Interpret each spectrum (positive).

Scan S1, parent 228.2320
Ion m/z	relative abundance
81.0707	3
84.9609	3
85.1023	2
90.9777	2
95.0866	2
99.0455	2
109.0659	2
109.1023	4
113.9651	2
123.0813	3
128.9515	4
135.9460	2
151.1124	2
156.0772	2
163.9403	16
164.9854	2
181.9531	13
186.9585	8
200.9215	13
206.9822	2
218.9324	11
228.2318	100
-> Reads as inorganic or metal-containing ion. Estimated probability 0.80. Observed at 8.7 min.

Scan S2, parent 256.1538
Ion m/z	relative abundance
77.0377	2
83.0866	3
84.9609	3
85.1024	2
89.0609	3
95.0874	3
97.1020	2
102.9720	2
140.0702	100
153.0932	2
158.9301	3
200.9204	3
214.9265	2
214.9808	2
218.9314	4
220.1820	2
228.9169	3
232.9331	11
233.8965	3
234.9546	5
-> Best ion formula, uncertain: C13H22NO4+. The call may need more than this one scan. Estimated probability 0.73. Observed at 8.4 min.

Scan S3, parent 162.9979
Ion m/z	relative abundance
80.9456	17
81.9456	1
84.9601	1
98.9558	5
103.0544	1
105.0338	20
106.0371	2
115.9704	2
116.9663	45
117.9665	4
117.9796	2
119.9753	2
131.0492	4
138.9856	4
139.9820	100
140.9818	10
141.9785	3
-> Reads as inorganic or metal-containing ion. Estimated probability 0.80. Observed at 8.5 min.

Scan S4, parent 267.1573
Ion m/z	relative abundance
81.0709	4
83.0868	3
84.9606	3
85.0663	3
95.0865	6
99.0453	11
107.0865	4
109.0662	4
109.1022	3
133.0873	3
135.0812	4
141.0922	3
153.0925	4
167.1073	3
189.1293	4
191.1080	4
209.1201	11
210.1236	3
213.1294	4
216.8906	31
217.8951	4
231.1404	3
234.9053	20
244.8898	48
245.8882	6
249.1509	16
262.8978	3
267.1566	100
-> Unknown. Observed at 8.6 min.

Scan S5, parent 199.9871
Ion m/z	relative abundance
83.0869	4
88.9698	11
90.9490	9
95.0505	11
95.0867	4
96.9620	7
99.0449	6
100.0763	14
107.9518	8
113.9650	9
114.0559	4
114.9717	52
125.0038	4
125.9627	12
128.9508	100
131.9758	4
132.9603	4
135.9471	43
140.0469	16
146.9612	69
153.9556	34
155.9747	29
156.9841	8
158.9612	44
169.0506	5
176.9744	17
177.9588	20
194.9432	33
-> Reads as inorganic or metal-containing ion. Estimated probability 0.80. Observed at 8.6 min.

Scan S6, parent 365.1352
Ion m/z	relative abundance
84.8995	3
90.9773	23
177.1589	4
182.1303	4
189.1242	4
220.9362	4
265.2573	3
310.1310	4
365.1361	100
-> Best ion formula, uncertain: C20H22NaO5+. A better scan would help confirm this. Observed at 8.6 min.

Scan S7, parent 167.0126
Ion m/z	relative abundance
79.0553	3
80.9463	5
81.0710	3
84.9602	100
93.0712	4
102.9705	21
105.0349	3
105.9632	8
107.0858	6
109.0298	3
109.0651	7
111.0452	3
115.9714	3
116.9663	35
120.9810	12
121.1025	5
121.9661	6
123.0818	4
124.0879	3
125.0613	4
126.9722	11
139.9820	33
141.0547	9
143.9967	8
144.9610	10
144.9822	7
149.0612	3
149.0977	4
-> Reads as inorganic or metal-containing ion. Estimated probability 0.80. Observed at 8.6 min.

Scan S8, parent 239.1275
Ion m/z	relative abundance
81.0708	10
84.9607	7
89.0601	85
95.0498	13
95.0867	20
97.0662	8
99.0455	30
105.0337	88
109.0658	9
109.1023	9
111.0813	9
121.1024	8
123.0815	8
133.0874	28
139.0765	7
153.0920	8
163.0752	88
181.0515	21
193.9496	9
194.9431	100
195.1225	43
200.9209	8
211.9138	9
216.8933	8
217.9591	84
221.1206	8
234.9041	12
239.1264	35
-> Best ion formula, uncertain: C13H19O4+. The call may need more than this one scan. Observed at 8.6 min.

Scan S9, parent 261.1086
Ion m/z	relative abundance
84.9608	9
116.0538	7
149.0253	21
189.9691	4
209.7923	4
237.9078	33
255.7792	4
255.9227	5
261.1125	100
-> Reads as inorganic or metal-containing ion. Estimated probability 0.80. Observed at 8.7 min.

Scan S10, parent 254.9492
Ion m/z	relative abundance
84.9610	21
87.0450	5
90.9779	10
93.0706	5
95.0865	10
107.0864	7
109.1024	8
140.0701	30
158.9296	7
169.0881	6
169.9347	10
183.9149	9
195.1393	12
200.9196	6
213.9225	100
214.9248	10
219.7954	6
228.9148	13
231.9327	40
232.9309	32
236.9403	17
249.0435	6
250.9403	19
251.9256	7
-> Reads as inorganic or metal-containing ion. Estimated probability 0.80. Observed at 8.4 min.

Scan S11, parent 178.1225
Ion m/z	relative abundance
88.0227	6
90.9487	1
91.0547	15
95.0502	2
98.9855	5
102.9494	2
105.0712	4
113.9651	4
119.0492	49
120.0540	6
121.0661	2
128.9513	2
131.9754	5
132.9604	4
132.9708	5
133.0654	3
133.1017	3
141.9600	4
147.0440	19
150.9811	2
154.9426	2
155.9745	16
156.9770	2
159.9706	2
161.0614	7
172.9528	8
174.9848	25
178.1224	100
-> Best ion formula, uncertain: C11H16NO+. Observed at 8.5 min.

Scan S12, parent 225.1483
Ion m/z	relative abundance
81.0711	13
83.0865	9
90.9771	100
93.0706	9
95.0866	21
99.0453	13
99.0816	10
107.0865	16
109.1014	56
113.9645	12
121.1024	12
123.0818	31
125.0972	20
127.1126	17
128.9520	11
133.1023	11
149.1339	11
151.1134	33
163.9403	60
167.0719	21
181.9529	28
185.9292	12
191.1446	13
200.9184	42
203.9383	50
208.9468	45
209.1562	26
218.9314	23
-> Best ion formula, uncertain: C13H21O3+. The call may need more than this one scan. Some main peaks are unassigned, so the spectrum may be mixed. Observed at 8.6 min.

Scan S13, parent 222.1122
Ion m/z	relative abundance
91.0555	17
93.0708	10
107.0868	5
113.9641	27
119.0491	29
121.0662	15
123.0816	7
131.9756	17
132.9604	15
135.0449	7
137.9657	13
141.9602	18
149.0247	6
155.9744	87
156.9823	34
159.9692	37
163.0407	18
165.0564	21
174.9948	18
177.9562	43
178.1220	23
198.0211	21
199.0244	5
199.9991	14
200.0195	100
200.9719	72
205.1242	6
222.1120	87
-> Best ion formula, uncertain: C12H16NO3+. The call may need more than this one scan. Some main peaks are unassigned, so the spectrum may be mixed. Observed at 8.7 min.

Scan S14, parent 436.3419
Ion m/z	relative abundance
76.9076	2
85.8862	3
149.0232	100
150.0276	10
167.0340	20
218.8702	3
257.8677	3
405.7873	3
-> Ion C26H46NO4+, likely [M+NH4]+ of C26H42O4; structure open. Likely class: Benzene and substituted derivatives. Estimated probability 0.84. Observed at 8.8 min.
Possible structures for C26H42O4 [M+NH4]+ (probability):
  Dinonyl phthalate, CCCCCCCCCOC(=O)c1ccccc1C(=O)OCCCCCCCCC: 0.10
  dinonan-2-yl benzene-1,3-dicarboxylate, CCCCCCCC(C)OC(=O)c1cccc(C(=O)OC(C)CCCCCCC)c1: 0.03
  Di(2,6-dimethyl-4-heptyl) phthalate, CC(C)CC(CC(C)C)OC(=O)c1ccccc1C(=O)OC(CC(C)C)CC(C)C: 0.03
  other: 0.84
Assigned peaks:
  167.0340 C8H7O4+
  149.0232 C8H5O3+

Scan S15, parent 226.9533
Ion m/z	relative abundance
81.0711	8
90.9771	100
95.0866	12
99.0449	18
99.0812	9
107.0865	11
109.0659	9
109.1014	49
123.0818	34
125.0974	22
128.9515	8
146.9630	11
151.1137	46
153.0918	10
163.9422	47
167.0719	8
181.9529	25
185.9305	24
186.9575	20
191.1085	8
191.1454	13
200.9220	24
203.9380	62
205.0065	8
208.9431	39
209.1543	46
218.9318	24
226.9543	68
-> Reads as inorganic or metal-containing ion. A better scan would help confirm this. Estimated probability 0.78. Observed at 8.6 min.

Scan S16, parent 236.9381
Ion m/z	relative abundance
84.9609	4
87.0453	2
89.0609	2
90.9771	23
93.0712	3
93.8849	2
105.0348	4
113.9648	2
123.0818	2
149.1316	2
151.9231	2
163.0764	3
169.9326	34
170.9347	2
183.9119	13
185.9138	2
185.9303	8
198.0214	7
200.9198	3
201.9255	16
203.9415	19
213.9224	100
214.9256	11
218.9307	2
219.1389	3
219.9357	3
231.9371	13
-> Reads as inorganic or metal-containing ion. Estimated probability 0.80. Observed at 8.4 min.

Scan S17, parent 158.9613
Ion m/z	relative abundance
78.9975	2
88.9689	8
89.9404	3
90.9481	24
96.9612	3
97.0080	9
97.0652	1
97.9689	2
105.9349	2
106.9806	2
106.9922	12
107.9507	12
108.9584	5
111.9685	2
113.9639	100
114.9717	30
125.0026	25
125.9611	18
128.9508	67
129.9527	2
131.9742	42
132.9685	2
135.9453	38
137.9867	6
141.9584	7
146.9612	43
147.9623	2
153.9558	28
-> Reads as inorganic or metal-containing ion. Estimated probability 0.80. Observed at 8.7 min.

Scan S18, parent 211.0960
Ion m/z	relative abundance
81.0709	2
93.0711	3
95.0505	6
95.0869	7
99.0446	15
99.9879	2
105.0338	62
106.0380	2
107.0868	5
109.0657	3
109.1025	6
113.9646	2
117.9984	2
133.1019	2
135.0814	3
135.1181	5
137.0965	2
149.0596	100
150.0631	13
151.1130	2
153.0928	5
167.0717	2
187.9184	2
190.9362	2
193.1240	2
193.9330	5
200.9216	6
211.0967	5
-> [M+H]+ of C11H14O4; best candidate, uncertain: 2-(2-Hydroxyethoxy)ethyl benzoate, O=C(OCCOCCO)c1ccccc1. Likely class: Benzene and substituted derivatives. Estimated probability 0.64. Observed at 8.5 min.
Possible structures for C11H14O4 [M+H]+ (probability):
  2-(2-Hydroxyethoxy)ethyl benzoate, O=C(OCCOCCO)c1ccccc1: 0.64
  other: 0.36
Assigned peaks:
  211.0967 precursor
  149.0596 C9H9O2+ (C2H6O2 lost)
  105.0338 C7H5O+ (C4H10O3 lost)
  99.0446 C5H7O2+ (C6H8O2 lost)

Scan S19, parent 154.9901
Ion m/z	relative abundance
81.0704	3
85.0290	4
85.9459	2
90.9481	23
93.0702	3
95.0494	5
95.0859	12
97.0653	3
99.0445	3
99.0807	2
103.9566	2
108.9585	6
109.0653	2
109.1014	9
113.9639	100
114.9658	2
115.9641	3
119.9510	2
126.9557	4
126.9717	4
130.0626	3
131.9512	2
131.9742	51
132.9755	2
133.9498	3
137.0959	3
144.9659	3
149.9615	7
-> Reads as iron adduct ion (FeC4H7N2O+). Estimated probability 0.92. Observed at 8.7 min.

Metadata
Source given for the study: drinking fountain
MS platform: Q Exactive
Preparation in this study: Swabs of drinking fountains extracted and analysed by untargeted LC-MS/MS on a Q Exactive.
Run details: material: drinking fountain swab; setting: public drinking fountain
Data set: Wide MS Course Human Habitat Group 5
